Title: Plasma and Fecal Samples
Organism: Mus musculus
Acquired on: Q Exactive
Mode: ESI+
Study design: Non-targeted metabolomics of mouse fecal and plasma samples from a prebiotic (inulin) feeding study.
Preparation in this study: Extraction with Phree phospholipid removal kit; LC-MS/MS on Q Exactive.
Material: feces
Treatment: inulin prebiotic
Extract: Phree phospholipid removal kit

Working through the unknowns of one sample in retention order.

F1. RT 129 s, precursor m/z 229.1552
86.0971:50[C5H12N+ (C6H9NO3 lost)] 116.0710:100[C5H10NO2+ (C6H11NO lost)] 229.1549:15[precursor]
Result: C11H21N2O3+; most likely C11H20N2O3 as [M+H]+. No structure assigned. (p = 0.99).
Ranked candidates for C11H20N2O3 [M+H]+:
- H-Ile-Pro-OH, CCC(C)C(N)C(=O)N1CCCC1C(=O)O (29%)
- Leucylproline, CC(C)CC(N)C(=O)N1CCCC1C(=O)O (17%)
- other (54%)

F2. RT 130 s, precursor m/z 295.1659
84.0451:17[C4H6NO+] 86.0971:100[C5H12N+] 102.0555:4[C4H8NO2+ (C11H15NO2 lost)] 120.0811:48[C8H10N+ (C7H13NO4 lost)] 136.0759:4[C8H10NO+ (C7H13NO3 lost)] 166.0864:43[C9H12NO2+ (C6H11NO2 lost)] 182.0814:9[C9H12NO3+ (C6H11NO lost)] 186.0915:4[C12H12NO+ (C3H11NO3 lost)] 206.1178:11[C12H16NO2+ (C3H7NO2 lost)] 231.1130:30[C13H15N2O2+ (C2H8O2 lost)] 277.1184:20 295.1644:11[precursor]
Result: [M+H]+ of C15H22N2O4; a weak lead is H-Leu-Tyr-OH, CC(C)CC(N)C(=O)NC(Cc1ccc(O)cc1)C(=O)O or something close to it. Class: Carboxylic acids and derivatives. (p = 0.55).
Ranked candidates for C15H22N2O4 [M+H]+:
- H-Leu-Tyr-OH, CC(C)CC(N)C(=O)NC(Cc1ccc(O)cc1)C(=O)O (55%)
- Ile-Tyr, CCC(C)C(N)C(=O)NC(Cc1ccc(O)cc1)C(=O)O (11%)
- other (34%)

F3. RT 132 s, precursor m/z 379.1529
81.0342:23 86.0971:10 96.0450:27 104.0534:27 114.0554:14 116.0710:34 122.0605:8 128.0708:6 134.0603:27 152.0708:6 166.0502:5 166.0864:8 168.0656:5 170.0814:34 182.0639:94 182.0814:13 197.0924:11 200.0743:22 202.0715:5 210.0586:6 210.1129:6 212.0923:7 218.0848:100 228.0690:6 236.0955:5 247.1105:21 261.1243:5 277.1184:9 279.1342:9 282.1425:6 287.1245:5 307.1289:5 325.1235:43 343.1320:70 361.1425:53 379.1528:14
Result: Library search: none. Formula candidates: C15H27N2O7S+ (100% of fragment height). The first would be C15H26N2O7S as [M+H]+. Under C15H27N2O7S+: peaks explained: 361.1425 C15H25N2O6S+, 343.1320 C15H23N2O5S+, 325.1235 C15H21N2O4S+, 307.1289 C15H19N2O5+, 287.1245 C12H19N2O6+, 279.1342 C14H19N2O4+, 277.1184 C14H17N2O4+, 261.1243 C14H17N2O3+, 247.1105 C10H19N2O3S+, 236.0955 C9H18NO4S+, 228.0690 C10H14NO3S+, 218.0848 C9H16NO3S+, 212.0923 C10H14NO4+, 210.1129 C11H16NO3+, 202.0715 C8H12NO5+, 200.0743 C9H14NO2S+, 197.0924 C9H13N2O3+, 182.0814 C9H12NO3+, 182.0639 C9H12NOS+, 170.0814 C8H12NO3+, 168.0656 C8H10NO3+, 166.0864 C9H12NO2+, 166.0502 C8H8NO3+, 152.0708 C8H10NO2+, 134.0603 C8H8NO+, 128.0708 C6H10NO2+, 122.0605 C7H8NO+, 116.0710 C5H10NO2+, 114.0554 C5H8NO2+, 104.0534 C4H10NS+, 96.0450 C5H6NO+, 86.0971 C5H12N+, 81.0342 C5H5O+. Precursor loses H2O to 361.1425, 2 H2O to 343.1320, C5H8O4 to 247.1105.

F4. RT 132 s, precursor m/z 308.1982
84.0814:3[C5H10N+] 86.0971:3[C5H12N+] 110.0718:1[C5H8N3+ (C11H18O3 lost)] 116.0711:1[C5H10NO2+ (C11H16N2O lost)] 120.0811:1[C8H10N+ (C8H16N2O3 lost)] 128.1073:1[C7H14NO+ (C9H12N2O2 lost)] 129.1025:1[C6H13N2O+ (C10H13NO2 lost)] 130.0865:1[C6H12NO2+ (C10H14N2O lost)] 137.1076:13[C8H13N2+ (C8H13NO3 lost)] 160.1336:1[C8H18NO2+ (C8H8N2O lost)] 191.1182:1[C11H15N2O+ (C5H11NO2 lost)] 211.1055:1 220.1812:2[C13H22N3+ (C3H4O3 lost)] 221.1650:5[C13H21N2O+ (C3H5NO2 lost)] 222.1964:1[C13H24N3+ (C3H2O3 lost)] 246.1963:1[C15H24N3+ (CH2O3 lost)] 262.1920:3[C15H24N3O+ (CH2O2 lost)] 264.2072:12[C15H26N3O+ (CO2 lost)] 266.1865:8[C14H24N3O2+ (C2H2O lost)] 272.1500:1 276.1805:1 290.1868:2[C16H24N3O2+ (H2O lost)] 308.1970:100[precursor]
Result: C16H26N3O3+; most likely C16H25N3O3 as [M+H]+. No structure assigned. This scan alone may not settle the call. (p = 0.77).
Ranked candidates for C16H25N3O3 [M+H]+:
- CC(=O)NC(CCCCNCCCc1cccnc1)C(=O)O (in silico) (12%)
- CC(=O)NC(CCCCN=c1cc(C)n(C)c(C)c1)C(=O)O (in silico) (3%)
- other (85%)

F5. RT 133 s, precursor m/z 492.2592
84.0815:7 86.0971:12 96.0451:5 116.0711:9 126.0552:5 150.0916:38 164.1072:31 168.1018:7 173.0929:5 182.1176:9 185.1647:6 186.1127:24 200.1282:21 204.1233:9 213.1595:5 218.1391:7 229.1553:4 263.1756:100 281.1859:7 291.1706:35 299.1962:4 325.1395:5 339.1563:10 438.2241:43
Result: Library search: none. Formula: undetermined. Small ions: 150.0916 C9H12NO+, 116.0711 C5H10NO2+, 86.0971 C5H12N+, 84.0815 C5H10N+.

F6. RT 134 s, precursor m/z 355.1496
81.0343:7[C5H5O+] 85.0403:16[C3H5N2O+] 108.0449:30[C6H6NO+] 120.0811:14[C8H10N+] 136.0396:6[C7H6NO2+] 152.0708:6[C8H10NO2+] 154.0501:7[C7H8NO3+] 166.0865:11[C9H12NO2+ (C7H11NO5 lost)] 177.1026:5[C10H13N2O+ (C6H10O6 lost)] 223.1079:7[C11H15N2O3+ (C5H8O4 lost)] 255.1130:39[C15H15N2O2+ (CH8O5 lost)] 301.1186:100[C16H17N2O4+ (3 H2O lost)] 319.1289:7[C16H19N2O5+ (2 H2O lost)]
Result: C16H23N2O7+; most likely C16H22N2O7 as [M+H]+. No structure assigned. Class: Carboxylic acids and derivatives. (p = 0.86)

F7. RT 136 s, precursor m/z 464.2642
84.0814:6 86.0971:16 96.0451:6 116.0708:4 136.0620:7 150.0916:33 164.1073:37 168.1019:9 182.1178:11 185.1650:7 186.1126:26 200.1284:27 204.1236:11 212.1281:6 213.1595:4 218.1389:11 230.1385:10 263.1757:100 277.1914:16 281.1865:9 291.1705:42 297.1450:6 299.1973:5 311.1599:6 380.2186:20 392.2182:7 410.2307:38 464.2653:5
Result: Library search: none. Formula: undetermined. Small ions: 150.0916 C9H12NO+, 136.0620 C5H6N5+, 96.0451 C5H6NO+, 86.0971 C5H12N+, 84.0814 C5H10N+. Commonly read as 86.0971 (leucine or isoleucine immonium), though other structures fit.

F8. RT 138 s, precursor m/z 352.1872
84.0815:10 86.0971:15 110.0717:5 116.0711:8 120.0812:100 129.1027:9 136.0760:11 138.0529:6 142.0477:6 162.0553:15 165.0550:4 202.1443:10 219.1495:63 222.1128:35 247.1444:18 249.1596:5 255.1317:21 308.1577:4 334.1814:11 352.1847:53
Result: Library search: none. Formula candidates: C17H26N3O5+ (83% of fragment height). Small ions: 136.0760 C8H10NO+, 129.1027 C6H13N2O+, 120.0812 C8H10N+, 116.0711 C5H10NO2+, 86.0971 C5H12N+, 84.0815 C5H10N+. Commonly read as 120.0812 (phenylalanine immonium), 86.0971 (leucine or isoleucine immonium), though other structures fit.

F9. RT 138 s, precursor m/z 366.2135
84.0815:9[C5H10N+] 86.0971:17[C5H12N+] 100.1127:5[C6H14N+] 110.0718:62[C5H8N3+] 116.0711:18[C5H10NO2+] 120.0812:15[C8H10N+] 129.1026:7[C6H13N2O+] 138.0662:10[C6H8N3O+] 148.0606:4[C5H10NO4+] 166.1228:5[C10H16NO+] 178.1344:31[C10H16N3+ (C7H12N2O4 lost)] 191.1184:5[C11H15N2O+ (C6H13N3O3 lost)] 196.1334:5[C11H18NO2+ (C6H10N4O2 lost)] 202.1440:21[C10H20NO3+ (C7H8N4O lost)] 206.1289:5[C11H16N3O+ (C6H12N2O3 lost)] 214.1441:6[C11H20NO3+ (C6H8N4O lost)] 223.1091:8[C11H15N2O3+ (C6H13N3O lost)] 223.1557:100[C11H19N4O+ (C6H9NO3 lost)] 232.1545:7[C11H22NO4+ (C6H6N4 lost)] 251.1507:80[C12H19N4O2+ (C5H9NO2 lost)] 330.1926:7[C17H24N5O2+ (2 H2O lost)] 348.2023:42[C17H26N5O3+ (H2O lost)] 366.2093:19
Result: C17H28N5O4+; most likely C17H27N5O4 as [M+H]+. No structure assigned. This scan alone may not settle the call. (p = 0.77).
Ranked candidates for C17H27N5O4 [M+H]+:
- CC(C)CC(N)C(=O)NC(Cc1cnc[nH]1)C(=O)N1CCCC1C(=O)O (28%)
- CCC(C)C(N)C(=O)NC(Cc1cnc[nH]1)C(=O)N1CCCC1C(=O)O (12%)
- other (60%)

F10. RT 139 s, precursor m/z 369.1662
96.0814:4[C6H10N+] 99.0559:6[C4H7N2O+] 120.0812:8[C8H10N+] 122.0605:47[C7H8NO+] 124.0760:15[C7H10NO+] 140.0709:9[C7H10NO2+] 158.0815:20[C7H12NO3+] 166.0865:14[C9H12NO2+] 198.0916:4[C13H12NO+ (C4H13NO6 lost)] 237.1234:7[C12H17N2O3+ (C5H8O4 lost)] 244.0972:7[C14H14NO3+ (C3H11NO4 lost)] 247.1081:8[C13H15N2O3+ (C4H10O4 lost)] 269.1288:20[C16H17N2O2+ (CH8O5 lost)] 287.1394:6[C16H19N2O3+ (CH6O4 lost)] 315.1343:100[C17H19N2O4+ (3 H2O lost)] 333.1450:6[C17H21N2O5+ (2 H2O lost)] 351.1548:5[C17H23N2O6+ (H2O lost)]
Result: Tentative composition C17H25N2O7+. (p = 0.59)

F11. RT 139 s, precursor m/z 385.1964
84.0815:5[C5H10N+] 86.0971:6[C5H12N+] 110.0719:6 112.0874:3 113.0213:3[C3H6NaO3+] 116.0711:6[C5H10NO2+] 120.0811:6[C8H10N+] 129.1023:3[C6H13N2O+] 134.0966:2[C9H12N+] 138.0551:3[C7H8NO2+] 140.0689:5[C5H11NNaO2+] 153.0410:6 154.0844:4[C6H13NNaO2+] 157.1087:3 166.0861:6[C9H12NO2+] 171.0503:3[C4H11O7+] 172.0760:3[C11H10NO+] 182.0793:11[C7H13NNaO3+] 183.1495:3[C10H19N2O+] 196.0946:4[C8H15NNaO3+ (C8H15NO4 lost)] 225.1716:7 226.1043:6[C9H17NNaO4+ (C7H13NO3 lost)] 240.1199:3[C10H19NNaO4+ (C6H11NO3 lost)] 253.1523:26[C11H22N2NaO3+ (C5H8O4 lost)] 269.0880:7 272.1105:12[C10H19NNaO6+ (C6H11NO lost)] 277.1534:3[C13H22N2NaO3+ (C3H8O4 lost)] 282.1816:6 285.1232:4 286.1261:6[C11H21NNaO6+ (C5H9NO lost)] 295.1631:25[C13H24N2NaO4+ (C3H6O3 lost)] 301.1191:7 331.1292:17 349.1392:3 349.1760:10 385.1951:100[precursor]
Result: Tentative composition C16H30N2NaO7+. (p = 0.54)

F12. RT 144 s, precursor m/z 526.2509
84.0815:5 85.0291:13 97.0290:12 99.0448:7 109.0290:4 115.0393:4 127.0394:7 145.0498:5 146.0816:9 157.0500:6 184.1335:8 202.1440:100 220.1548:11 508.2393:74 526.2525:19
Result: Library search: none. Formula candidates: C22H40NO13+ (94% of fragment height). The first would be C22H39NO13 as [M+H]+. Under C22H40NO13+: peaks explained: 508.2393 C22H38NO12+, 220.1548 C10H22NO4+, 202.1440 C10H20NO3+, 184.1335 C10H18NO2+, 157.0500 C7H9O4+, 146.0816 C6H12NO3+, 145.0498 C6H9O4+, 127.0394 C6H7O3+, 115.0393 C5H7O3+, 109.0290 C6H5O2+, 99.0448 C5H7O2+, 97.0290 C5H5O2+, 85.0291 C4H5O2+, 84.0815 C5H10N+. Precursor loses H2O to 508.2393, C12H20O10 to 202.1440.

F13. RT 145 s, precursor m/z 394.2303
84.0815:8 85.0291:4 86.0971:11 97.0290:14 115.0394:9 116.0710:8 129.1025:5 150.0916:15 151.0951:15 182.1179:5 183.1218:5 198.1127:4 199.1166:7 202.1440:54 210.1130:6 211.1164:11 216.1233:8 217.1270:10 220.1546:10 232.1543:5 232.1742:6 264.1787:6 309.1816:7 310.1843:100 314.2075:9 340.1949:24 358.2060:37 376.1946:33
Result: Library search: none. Formula: undetermined. Small ions: 116.0710 C5H10NO2+, 115.0394 C5H7O3+, 97.0290 C5H5O2+, 86.0971 C5H12N+, 84.0815 C5H10N+.

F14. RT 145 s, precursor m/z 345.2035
81.0341:6[C5H5O+] 84.0450:6[C4H6NO+] 84.0814:20[C5H10N+] 86.0971:29[C5H12N+] 91.0549:5[C7H7+] 116.0710:20[C5H10NO2+] 119.0496:6[C8H7O+] 129.1026:10[C6H13N2O+] 130.0866:8[C6H12NO2+] 136.0759:100[C8H10NO+] 144.0657:7[C6H10NO3+] 150.0915:22[C9H12NO+ (C7H17NO5 lost)] 152.1070:6[C9H14NO+ (C7H15NO5 lost)] 160.1334:9[C8H18NO2+ (C8H11NO4 lost)] 161.0926:5[C6H13N2O3+ (C10H16O3 lost)] 164.1073:14[C10H14NO+ (C6H15NO5 lost)] 166.1228:12[C10H16NO+ (C6H13NO5 lost)] 168.1019:9[C9H14NO2+ (C7H15NO4 lost)] 172.0608:6[C7H10NO4+ (C9H19NO2 lost)] 175.1193:25 182.0814:8[C9H12NO3+ (C7H17NO3 lost)] 183.1495:14[C10H19N2O+ (C6H10O5 lost)] 184.1334:5[C10H18NO2+ (C6H11NO4 lost)] 186.1124:15[C9H16NO3+ (C7H13NO3 lost)] 200.1271:9 202.1446:6[C10H20NO3+ (C6H9NO3 lost)] 213.1601:17[C11H21N2O2+ (C5H8O4 lost)] 228.1348:9 229.1547:11[C11H21N2O3+ (C5H8O3 lost)] 258.1701:5[C13H24NO4+ (C3H5NO2 lost)] 263.1752:10[C15H23N2O2+ (CH6O4 lost)] 287.1966:11[C14H27N2O4+ (C2H2O2 lost)] 297.1801:5[C15H25N2O4+ (CH4O2 lost)] 309.1810:54[C16H25N2O4+ (2 H2O lost)] 327.1917:31[C16H27N2O5+ (H2O lost)] 345.2037:59[precursor]
Result: Tentative composition C16H29N2O6+. The call may need more than this one scan. (p = 0.53)

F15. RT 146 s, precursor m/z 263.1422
86.0971:100[C5H12N+ (C6H11NO3S lost)] 104.0533:4[C4H10NS+ (C7H13NO3 lost)] 133.0320:5[C5H9O2S+ (C6H14N2O lost)] 150.0585:23[C5H12NO2S+ (C6H11NO lost)] 169.1338:5[C9H17N2O+ (C2H6O2S lost)] 263.1402:27[precursor]
Result: [M+H]+ of C11H22N2O3S; probably Leu-met, CSCCC(NC(=O)C(N)CC(C)C)C(=O)O or a near isomer. (p = 0.74).
Ranked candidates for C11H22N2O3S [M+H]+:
- Leu-met, CSCCC(NC(=O)C(N)CC(C)C)C(=O)O (12%)
- H-Ile-Met-OH, CCC(C)C(N)C(=O)NC(CCSC)C(=O)O (7%)
- other (81%)
